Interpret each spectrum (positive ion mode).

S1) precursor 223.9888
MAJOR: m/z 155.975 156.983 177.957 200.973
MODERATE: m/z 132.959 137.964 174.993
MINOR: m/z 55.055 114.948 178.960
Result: Likely inorganic or metal-containing ion. (p = 0.80). Retention 479 s.

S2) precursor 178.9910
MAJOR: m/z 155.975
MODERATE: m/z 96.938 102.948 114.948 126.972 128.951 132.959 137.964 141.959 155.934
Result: Likely inorganic or metal-containing ion. (p = 0.80). Retention 480 s.

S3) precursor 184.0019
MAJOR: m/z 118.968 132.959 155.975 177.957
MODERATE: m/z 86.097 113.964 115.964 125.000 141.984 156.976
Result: Likely inorganic or metal-containing ion. (p = 0.80). Retention 480 s.

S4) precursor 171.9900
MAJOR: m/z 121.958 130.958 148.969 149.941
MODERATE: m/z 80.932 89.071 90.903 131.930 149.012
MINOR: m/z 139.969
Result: Likely inorganic or metal-containing ion. (p = 0.80). Retention 481 s.

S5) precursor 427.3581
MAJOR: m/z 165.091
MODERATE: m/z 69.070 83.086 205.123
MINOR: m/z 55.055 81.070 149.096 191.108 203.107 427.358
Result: Ion C29H47O2+, likely [M+H]+ of C29H46O2; structure open. Likely class: Prenol lipids. (p = 0.85). Retention 482 s.
Peak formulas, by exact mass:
  m/z 55.055 C4H7+
  m/z 69.070 C5H9+
  m/z 81.070 C6H9+
  m/z 83.086 C6H11+
  m/z 149.096 C10H13O+
  m/z 165.091 C10H13O2+
  m/z 191.108 C12H15O2+
  m/z 203.107 C13H15O2+
  m/z 205.123 C13H17O2+
  m/z 427.358 C29H47O2+ (precursor)
Possible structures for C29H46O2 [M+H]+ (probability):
  CC(C)=CCCC(C)=CCCC(C)CCCC1(C)CCc2c(C)c(O)c(C)c(C)c2O1 0.49
  none of these 0.51

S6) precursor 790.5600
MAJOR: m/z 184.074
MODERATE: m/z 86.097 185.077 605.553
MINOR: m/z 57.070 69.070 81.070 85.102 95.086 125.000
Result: Ion C42H81NO10P+, likely [M+H]+ of C42H80NO10P; structure open. Likely class: Glycerophospholipids. (p = 0.89). Retention 483 s.
Peak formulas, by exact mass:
  m/z 57.070 C4H9+
  m/z 69.070 C5H9+
  m/z 81.070 C6H9+
  m/z 85.102 C6H13+
  m/z 86.097 C5H12N+
  m/z 95.086 C7H11+
  m/z 125.000 C2H6O4P+
  m/z 184.074 C5H15NO4P+
  m/z 605.553 C39H73O4+

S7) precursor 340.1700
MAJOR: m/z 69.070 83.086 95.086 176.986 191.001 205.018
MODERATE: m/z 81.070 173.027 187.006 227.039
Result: Low-mass fragments fit 95.086 C7H11+, 83.086 C6H11+, 81.070 C6H9+, 69.070 C5H9+. No confident formula. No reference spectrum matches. Retention 484 s.

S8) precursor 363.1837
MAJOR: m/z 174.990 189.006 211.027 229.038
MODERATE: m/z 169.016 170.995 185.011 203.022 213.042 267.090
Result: Likely metal adduct ion. (p = 0.92). Retention 485 s.

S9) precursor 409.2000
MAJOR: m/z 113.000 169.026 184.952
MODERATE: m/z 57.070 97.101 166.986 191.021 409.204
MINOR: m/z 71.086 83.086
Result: Low-mass fragments fit 97.101 C7H13+, 83.086 C6H11+, 71.086 C5H11+, 57.070 C4H9+. No confident formula. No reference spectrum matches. Retention 489 s.

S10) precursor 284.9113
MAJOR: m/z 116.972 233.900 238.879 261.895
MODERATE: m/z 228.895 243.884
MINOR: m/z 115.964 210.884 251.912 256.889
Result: Likely inorganic or metal-containing ion. (p = 0.80). Retention 490 s.

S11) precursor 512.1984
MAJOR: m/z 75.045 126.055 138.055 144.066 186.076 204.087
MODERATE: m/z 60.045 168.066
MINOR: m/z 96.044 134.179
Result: [M+H-H2O]+ of C20H35NO15; probably Glycan Le-A Trisaccharide, CC(=O)NC1C(O)OC(CO)C(OC2OC(C)C(O)C(O)C2O)C1OC1OC(CO)C(O)C(O)C1O or a near isomer. Likely class: Organooxygen compounds. (p = 0.80). Retention 491 s.
Peak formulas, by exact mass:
  m/z 60.045 C2H6NO+
  m/z 75.045 C3H7O2+
  m/z 96.044 C5H6NO+
  m/z 126.055 C6H8NO2+
  m/z 138.055 C7H8NO2+
  m/z 144.066 C6H10NO3+
  m/z 168.066 C8H10NO3+
  m/z 186.076 C8H12NO4+
  m/z 204.087 C8H14NO5+

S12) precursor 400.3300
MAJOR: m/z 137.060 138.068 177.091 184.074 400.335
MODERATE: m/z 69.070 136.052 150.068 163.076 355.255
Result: Low-mass fragments fit 137.060 C8H9O2+, 69.070 C5H9+. No confident formula. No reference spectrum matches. Retention 492 s.

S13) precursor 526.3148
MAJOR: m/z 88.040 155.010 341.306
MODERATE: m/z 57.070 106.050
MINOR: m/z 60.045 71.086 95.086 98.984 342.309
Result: Tentatively the lipid LPS 18:0 (C24H48NO9P, [M+H]+). (p = 0.91). Retention 494 s.
Peak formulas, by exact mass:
  m/z 57.070 C4H9+
  m/z 60.045 C2H6NO+
  m/z 71.086 C5H11+
  m/z 88.040 C3H6NO2+
  m/z 95.086 C7H11+
  m/z 98.984 H4O4P+
  m/z 106.050 C3H8NO3+
  m/z 155.010 C3H8O5P+
  m/z 341.306 C21H41O3+

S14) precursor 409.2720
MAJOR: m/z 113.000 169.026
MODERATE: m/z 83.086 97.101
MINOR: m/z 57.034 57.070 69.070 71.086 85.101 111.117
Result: Ion C20H42O6P+, likely [M+H]+ of C20H41O6P; structure open. (p = 0.90). Retention 494 s.
Peak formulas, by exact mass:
  m/z 57.034 C3H5O+
  m/z 57.070 C4H9+
  m/z 69.070 C5H9+
  m/z 83.086 C6H11+
  m/z 97.101 C7H13+
  m/z 113.000 CH6O4P+
  m/z 169.026 C4H10O5P+
Possible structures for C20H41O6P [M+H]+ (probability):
  CCCCCCCCCCCCCCCC1OCC(COP(=O)(O)OC)O1 (in silico) 0.19
  none of these 0.81

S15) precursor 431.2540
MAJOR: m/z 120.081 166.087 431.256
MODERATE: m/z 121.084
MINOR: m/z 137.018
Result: Tentative composition C24H35N2O5+. A better scan would help confirm this. (p = 0.83). Retention 497 s.
Peak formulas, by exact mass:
  m/z 120.081 C8H10N+
  m/z 166.087 C9H12NO2+
  m/z 431.256 C24H35N2O5+ (precursor)

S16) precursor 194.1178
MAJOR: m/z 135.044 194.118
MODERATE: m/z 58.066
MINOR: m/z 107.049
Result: Tentatively (4-carboxyphenyl)methyl-trimethylazanium, C[N+](C)(C)Cc1ccc(C(=O)O)cc1 (C11H16NO2, [M]+). (p = 0.58). Retention 498 s.
Peak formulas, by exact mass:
  m/z 58.066 C3H8N+
  m/z 107.049 C7H7O+ (loss of C4H9NO)
  m/z 135.044 C8H7O2+ (loss of C3H9N)
  m/z 194.118 C11H16NO2+ (precursor)
Possible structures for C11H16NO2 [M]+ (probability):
  (4-carboxyphenyl)methyl-trimethylazanium, C[N+](C)(C)Cc1ccc(C(=O)O)cc1 0.58
  (3-carboxyphenyl)methyl-trimethylazanium, C[N+](C)(C)Cc1cccc(C(=O)O)c1 0.06
  none of these 0.36

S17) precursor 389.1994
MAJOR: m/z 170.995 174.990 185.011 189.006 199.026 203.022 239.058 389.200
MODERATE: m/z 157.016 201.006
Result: Likely metal adduct ion. (p = 0.86). Retention 498 s.

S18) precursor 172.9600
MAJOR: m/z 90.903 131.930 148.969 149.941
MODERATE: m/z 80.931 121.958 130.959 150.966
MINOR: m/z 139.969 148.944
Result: Likely inorganic or metal-containing ion. (p = 0.80). Retention 498 s.

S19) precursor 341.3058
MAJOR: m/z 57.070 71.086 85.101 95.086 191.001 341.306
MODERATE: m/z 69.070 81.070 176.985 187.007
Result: Probably MG 18:0, C21H42O4, as [M+H-H2O]+. (p = 0.72). Retention 499 s.
Peak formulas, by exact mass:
  m/z 57.070 C4H9+
  m/z 69.070 C5H9+
  m/z 71.086 C5H11+
  m/z 81.070 C6H9+
  m/z 85.101 C6H13+
  m/z 95.086 C7H11+
  m/z 341.306 C21H41O3+ (precursor)

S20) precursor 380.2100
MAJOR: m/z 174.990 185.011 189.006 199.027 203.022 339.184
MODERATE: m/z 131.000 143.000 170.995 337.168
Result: Likely metal adduct ion. (p = 0.87). Retention 500 s.

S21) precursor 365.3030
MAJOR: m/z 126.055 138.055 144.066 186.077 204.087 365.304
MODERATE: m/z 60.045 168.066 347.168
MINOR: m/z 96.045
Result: Low-mass fragments fit 144.066 C6H10NO3+, 138.055 C7H8NO2+, 126.055 C6H8NO2+, 96.045 C5H6NO+, 60.045 C2H6NO+. No confident formula. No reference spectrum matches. Retention 500 s.

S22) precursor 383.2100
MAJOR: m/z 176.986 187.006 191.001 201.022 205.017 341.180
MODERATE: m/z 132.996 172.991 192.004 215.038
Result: Ranked ion formulas (unconfirmed): C17H35O7S+ (score 0.28, explains 67%). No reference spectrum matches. Retention 501 s.

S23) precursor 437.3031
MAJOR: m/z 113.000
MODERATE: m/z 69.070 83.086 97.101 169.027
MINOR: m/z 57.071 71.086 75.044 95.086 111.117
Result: Ion C22H46O6P+, likely [M+H]+ of C22H45O6P; structure open. Likely class: Glycerophospholipids. (p = 0.82). Retention 501 s.
Peak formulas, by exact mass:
  m/z 57.071 C4H9+
  m/z 69.070 C5H9+
  m/z 71.086 C5H11+
  m/z 75.044 C3H7O2+
  m/z 83.086 C6H11+
  m/z 95.086 C7H11+
  m/z 97.101 C7H13+
  m/z 111.117 C8H15+
  m/z 113.000 CH6O4P+
  m/z 169.027 C4H10O5P+
Possible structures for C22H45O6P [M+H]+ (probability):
  CCCCCCCCC=CCCCCCCCCOCC(O)COP(=O)(O)OC (in silico) 0.18
  none of these 0.82

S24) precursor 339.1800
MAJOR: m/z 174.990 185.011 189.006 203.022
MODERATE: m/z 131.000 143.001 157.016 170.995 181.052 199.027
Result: Likely metal adduct ion. (p = 0.66). Retention 501 s.

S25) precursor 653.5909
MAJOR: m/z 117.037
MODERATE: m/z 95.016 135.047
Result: Ranked ion formulas (unconfirmed): C41H81O3S+ (score 0.74, explains 73%). If right, neutral C41H80O3S, [M+H]+. If C41H81O3S+: assigned ions: 135.047 C5H11O2S+, 117.037 C5H9OS+, 95.016 C2H7O2S+. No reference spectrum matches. Retention 502 s.

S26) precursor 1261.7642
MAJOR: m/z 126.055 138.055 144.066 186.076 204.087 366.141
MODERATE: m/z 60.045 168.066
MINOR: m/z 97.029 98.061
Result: Tentative composition C60H113N2O25+. Another ion of the same compound would help confirm this. (p = 0.71). Retention 503 s.
Peak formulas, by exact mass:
  m/z 60.045 C2H6NO+
  m/z 98.061 C5H8NO+
  m/z 126.055 C6H8NO2+
  m/z 138.055 C7H8NO2+
  m/z 144.066 C6H10NO3+
  m/z 168.066 C8H10NO3+
  m/z 186.076 C8H12NO4+
  m/z 204.087 C8H14NO5+
  m/z 366.141 C14H24NO10+

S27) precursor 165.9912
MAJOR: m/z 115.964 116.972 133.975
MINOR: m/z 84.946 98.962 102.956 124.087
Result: Likely inorganic or metal-containing ion. (p = 0.80). Retention 504 s.

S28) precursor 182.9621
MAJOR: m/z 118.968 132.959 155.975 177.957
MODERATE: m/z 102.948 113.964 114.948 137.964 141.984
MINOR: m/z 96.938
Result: Likely inorganic or metal-containing ion. (p = 0.80). Retention 507 s.

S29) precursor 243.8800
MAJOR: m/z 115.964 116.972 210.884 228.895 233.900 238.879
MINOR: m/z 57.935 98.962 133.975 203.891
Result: Likely inorganic or metal-containing ion. (p = 0.80). Retention 507 s.

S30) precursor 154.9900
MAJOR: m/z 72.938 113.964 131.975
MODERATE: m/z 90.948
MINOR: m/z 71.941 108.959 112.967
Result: Likely inorganic or metal-containing ion. (p = 0.80). Retention 508 s.

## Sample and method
Organism: Mus musculus
MS platform: Q Exactive
Sample: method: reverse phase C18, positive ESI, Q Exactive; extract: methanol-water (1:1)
Dataset: ABX 3D Mouse Plates 1-16
